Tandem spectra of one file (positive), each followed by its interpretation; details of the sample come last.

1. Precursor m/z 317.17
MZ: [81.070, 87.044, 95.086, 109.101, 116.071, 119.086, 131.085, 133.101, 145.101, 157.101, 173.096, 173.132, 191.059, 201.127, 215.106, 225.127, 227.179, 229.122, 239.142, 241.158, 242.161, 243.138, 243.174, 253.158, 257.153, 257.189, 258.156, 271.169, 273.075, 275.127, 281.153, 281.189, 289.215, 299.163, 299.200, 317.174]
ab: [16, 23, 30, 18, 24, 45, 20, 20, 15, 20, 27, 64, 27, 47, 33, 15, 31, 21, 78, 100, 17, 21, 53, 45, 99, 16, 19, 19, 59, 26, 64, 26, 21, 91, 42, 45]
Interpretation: By mass alone: 173.132 C13H17+, 131.085 C10H11+, 119.086 C9H11+, 116.071 C5H10NO2+, 109.101 C8H13+, 95.086 C7H11+, 87.044 C4H7O2+. No confident formula. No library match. Retention 38.3 min.

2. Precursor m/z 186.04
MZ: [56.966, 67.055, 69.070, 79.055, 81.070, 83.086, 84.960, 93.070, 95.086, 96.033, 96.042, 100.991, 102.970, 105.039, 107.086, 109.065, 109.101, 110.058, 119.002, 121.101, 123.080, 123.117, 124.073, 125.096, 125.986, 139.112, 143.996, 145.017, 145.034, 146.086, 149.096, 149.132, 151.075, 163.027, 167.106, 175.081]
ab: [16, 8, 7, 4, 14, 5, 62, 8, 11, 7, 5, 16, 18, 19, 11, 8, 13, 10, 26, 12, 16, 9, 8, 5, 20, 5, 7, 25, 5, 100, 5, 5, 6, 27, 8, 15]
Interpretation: No confident formula. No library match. Retention 38.3 min.

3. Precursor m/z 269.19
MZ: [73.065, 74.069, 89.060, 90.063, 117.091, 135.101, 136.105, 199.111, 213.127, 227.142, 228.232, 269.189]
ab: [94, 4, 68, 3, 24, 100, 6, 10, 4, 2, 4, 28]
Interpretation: Possibly a dimer of the ion at 135.101. By mass alone: 135.101 C6H15O3+. No confident formula. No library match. Retention 38.3 min.

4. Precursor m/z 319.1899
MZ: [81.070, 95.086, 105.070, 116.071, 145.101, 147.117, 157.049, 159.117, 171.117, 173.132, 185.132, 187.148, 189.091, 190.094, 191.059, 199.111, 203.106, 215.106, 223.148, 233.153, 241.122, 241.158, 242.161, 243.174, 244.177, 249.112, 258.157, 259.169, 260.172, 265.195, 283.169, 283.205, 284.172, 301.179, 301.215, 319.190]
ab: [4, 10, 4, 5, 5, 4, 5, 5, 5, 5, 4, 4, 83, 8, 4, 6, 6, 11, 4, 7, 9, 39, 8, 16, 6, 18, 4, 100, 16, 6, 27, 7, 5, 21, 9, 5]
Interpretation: By mass alone: 157.049 C7H9O4+, 95.086 C7H11+. No confident formula. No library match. Retention 38.4 min.

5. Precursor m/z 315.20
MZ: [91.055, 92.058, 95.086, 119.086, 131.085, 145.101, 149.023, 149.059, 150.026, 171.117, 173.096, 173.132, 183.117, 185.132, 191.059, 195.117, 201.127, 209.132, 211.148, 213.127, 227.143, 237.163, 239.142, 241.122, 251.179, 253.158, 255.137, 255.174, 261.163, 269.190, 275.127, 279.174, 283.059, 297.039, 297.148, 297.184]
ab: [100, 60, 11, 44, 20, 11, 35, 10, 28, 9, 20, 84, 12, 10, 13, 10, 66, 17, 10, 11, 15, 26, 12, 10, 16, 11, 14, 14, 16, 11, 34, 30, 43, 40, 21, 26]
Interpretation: By mass alone: 95.086 C7H11+, 91.055 C7H7+. No confident formula. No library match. Retention 38.4 min.

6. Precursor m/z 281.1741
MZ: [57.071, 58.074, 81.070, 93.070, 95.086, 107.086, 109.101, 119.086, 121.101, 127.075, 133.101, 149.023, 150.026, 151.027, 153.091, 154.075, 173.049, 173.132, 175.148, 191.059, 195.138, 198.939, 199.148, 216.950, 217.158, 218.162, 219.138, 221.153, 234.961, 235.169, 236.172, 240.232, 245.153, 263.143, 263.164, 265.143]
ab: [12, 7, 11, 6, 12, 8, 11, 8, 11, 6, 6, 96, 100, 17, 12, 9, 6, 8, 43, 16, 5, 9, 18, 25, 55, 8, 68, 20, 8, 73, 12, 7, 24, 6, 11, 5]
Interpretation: By mass alone: 173.132 C13H17+, 153.091 C9H13O2+, 133.101 C10H13+, 127.075 C7H11O2+, 121.101 C9H13+, 119.086 C9H11+, 109.101 C8H13+, 107.086 C8H11+, 95.086 C7H11+, 93.070 C7H9+. No confident formula. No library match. Retention 38.4 min.

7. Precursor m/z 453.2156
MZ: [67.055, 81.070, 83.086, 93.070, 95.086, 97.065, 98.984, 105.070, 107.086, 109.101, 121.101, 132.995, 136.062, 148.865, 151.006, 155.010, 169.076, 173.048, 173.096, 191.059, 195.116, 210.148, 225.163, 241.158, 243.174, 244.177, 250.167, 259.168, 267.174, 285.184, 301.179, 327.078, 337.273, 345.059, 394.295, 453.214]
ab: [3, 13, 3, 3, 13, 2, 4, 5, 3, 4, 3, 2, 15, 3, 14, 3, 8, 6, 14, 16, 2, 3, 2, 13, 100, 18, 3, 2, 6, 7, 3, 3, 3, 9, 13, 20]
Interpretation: By mass alone: 136.062 C5H6N5+, 105.070 C8H9+, 95.086 C7H11+. No confident formula. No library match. Retention 38.4 min.

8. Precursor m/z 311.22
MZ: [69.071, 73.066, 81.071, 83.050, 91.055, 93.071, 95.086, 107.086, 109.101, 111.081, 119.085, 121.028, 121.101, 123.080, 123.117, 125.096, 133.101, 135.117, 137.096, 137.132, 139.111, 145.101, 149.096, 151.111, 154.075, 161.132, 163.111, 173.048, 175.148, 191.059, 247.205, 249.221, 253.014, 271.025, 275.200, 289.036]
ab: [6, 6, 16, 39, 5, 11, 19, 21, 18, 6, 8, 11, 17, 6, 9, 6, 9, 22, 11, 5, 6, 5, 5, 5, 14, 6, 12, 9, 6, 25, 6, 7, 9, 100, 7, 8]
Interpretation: By mass alone: 163.111 C11H15O+, 161.132 C12H17+, 151.111 C10H15O+, 139.111 C9H15O+, 137.096 C9H13O+, 135.117 C10H15+, 133.101 C10H13+, 125.096 C8H13O+, 123.117 C9H15+, 123.080 C8H11O+, 121.101 C9H13+, 119.085 C9H11+, 111.081 C7H11O+, 109.101 C8H13+, 107.086 C8H11+. No confident formula. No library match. Retention 38.4 min.

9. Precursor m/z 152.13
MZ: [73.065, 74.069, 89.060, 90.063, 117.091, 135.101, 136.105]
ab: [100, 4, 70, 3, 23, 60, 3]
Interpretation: No confident formula. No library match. Retention 38.4 min.

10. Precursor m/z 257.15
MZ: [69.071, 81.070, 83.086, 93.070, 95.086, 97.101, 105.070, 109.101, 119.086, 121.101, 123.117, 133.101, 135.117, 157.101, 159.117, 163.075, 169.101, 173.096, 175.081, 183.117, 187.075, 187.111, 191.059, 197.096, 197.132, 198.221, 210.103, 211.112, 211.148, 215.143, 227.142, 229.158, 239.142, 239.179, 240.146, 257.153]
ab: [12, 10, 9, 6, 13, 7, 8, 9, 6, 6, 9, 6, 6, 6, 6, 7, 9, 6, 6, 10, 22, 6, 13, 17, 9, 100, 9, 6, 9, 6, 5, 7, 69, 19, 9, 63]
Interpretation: By mass alone: 159.117 C12H15+, 135.117 C10H15+, 133.101 C10H13+, 123.117 C9H15+, 121.101 C9H13+, 119.086 C9H11+, 109.101 C8H13+, 105.070 C8H9+, 97.101 C7H13+, 95.086 C7H11+, 93.070 C7H9+. No confident formula. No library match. Retention 38.4 min.

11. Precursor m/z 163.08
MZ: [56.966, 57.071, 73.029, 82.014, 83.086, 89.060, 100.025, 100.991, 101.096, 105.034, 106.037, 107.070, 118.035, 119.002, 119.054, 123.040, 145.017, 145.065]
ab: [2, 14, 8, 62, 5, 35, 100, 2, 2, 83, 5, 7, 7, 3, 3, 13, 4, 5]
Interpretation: By mass alone: 89.060 C4H9O2+. No confident formula. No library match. Retention 38.4 min.

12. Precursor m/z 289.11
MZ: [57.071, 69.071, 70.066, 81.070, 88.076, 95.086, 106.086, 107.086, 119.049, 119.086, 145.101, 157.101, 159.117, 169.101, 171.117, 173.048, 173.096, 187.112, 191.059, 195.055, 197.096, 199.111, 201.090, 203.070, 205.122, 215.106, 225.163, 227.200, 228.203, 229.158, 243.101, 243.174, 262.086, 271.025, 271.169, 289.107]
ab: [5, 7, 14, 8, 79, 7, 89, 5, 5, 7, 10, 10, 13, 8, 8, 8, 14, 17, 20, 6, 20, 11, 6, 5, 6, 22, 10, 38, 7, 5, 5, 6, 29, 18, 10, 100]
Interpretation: By mass alone: 171.117 C13H15+, 169.101 C13H13+, 159.117 C12H15+, 157.101 C12H13+, 145.101 C11H13+, 119.086 C9H11+, 107.086 C8H11+, 95.086 C7H11+. No confident formula. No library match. Retention 38.4 min.

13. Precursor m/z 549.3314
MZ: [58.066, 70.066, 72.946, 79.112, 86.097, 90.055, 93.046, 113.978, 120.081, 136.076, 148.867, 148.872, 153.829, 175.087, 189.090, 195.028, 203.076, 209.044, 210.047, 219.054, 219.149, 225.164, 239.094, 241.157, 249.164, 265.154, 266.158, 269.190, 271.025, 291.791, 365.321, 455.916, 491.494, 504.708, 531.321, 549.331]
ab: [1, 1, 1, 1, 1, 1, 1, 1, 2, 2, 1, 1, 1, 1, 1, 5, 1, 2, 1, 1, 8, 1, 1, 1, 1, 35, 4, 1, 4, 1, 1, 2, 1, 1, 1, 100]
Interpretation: By mass alone: 136.076 C8H10NO+, 120.081 C8H10N+. No confident formula. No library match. Retention 38.4 min.

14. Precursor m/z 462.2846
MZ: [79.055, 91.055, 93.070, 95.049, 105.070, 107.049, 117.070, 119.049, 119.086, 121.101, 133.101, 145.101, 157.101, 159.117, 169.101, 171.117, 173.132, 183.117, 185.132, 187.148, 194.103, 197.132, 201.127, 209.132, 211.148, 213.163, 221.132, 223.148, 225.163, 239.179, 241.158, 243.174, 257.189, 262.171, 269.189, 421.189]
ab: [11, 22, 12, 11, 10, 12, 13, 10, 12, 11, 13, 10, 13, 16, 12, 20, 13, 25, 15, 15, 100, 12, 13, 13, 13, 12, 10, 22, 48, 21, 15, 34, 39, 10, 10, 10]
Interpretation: By mass alone: 173.132 C13H17+, 171.117 C13H15+, 169.101 C13H13+, 159.117 C12H15+, 157.101 C12H13+, 145.101 C11H13+, 133.101 C10H13+, 121.101 C9H13+, 119.086 C9H11+, 117.070 C9H9+, 107.049 C7H7O+, 105.070 C8H9+, 95.049 C6H7O+, 93.070 C7H9+. No confident formula. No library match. Retention 38.5 min.

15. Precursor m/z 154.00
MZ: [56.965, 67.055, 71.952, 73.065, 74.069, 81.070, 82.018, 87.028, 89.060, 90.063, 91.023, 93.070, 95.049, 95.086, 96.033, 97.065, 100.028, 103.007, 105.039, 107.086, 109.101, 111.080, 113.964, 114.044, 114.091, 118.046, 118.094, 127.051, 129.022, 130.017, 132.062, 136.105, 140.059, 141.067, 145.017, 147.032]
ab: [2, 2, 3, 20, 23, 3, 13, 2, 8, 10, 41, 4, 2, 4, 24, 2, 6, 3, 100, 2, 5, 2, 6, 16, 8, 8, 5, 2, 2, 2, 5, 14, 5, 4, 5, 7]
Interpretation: No confident formula. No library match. Retention 38.5 min.

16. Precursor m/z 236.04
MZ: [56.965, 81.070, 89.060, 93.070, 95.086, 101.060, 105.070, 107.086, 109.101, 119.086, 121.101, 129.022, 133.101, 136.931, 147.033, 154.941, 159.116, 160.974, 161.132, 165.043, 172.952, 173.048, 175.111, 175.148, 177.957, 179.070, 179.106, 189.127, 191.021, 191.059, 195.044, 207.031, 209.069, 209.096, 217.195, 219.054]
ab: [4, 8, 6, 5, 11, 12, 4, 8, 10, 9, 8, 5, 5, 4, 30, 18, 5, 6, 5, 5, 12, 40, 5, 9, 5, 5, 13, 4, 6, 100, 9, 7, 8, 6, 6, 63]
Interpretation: No confident formula. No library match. Retention 38.5 min.

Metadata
Species: Aspergillus wentii
MS platform: Q Exactive
Project: FAC-MS A terreus
